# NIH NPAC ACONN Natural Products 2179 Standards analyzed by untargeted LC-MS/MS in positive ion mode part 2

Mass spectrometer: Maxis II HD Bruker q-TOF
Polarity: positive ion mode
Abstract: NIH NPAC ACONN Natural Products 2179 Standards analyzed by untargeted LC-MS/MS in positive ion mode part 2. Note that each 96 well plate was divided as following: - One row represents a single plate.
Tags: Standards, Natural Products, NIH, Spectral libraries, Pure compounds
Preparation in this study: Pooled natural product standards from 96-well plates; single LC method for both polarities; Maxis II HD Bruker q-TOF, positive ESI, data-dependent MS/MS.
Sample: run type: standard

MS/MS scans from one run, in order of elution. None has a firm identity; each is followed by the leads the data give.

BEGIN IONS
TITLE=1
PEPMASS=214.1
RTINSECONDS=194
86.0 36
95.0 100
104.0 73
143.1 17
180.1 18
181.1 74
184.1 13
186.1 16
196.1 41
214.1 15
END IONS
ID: Best ion formula, uncertain: C14H16NO+. Estimated probability 0.80.

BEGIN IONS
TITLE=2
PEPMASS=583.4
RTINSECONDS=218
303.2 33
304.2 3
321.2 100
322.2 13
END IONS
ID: [2M+Na]+ of C17H28O3, probably C=C1C(OC(C)=O)CCC2(C)CCC(C(C)(C)O)CC12. Another ion of the same compound would help confirm this. Estimated probability 0.83.

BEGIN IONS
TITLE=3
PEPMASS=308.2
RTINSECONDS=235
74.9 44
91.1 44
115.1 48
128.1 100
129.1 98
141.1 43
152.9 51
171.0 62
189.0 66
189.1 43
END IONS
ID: Best ion formula, uncertain: C17H26NO4+. Estimated probability 0.52.

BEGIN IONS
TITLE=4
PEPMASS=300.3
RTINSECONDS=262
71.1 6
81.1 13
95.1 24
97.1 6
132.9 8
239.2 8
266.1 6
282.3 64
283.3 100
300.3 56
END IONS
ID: Likely formula C18H37NO2 ([M+H]+, ion C18H38NO2+). Estimated probability 0.70.
Candidates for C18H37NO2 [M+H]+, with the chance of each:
18% Palmitoylethanolamide, CCCCCCCCCCCCCCCC(=O)NCCO
82% other

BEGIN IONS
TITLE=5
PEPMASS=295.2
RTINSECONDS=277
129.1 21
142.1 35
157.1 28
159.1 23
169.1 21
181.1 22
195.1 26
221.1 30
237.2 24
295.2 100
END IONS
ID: Best ion formula, uncertain: C21H27O+.
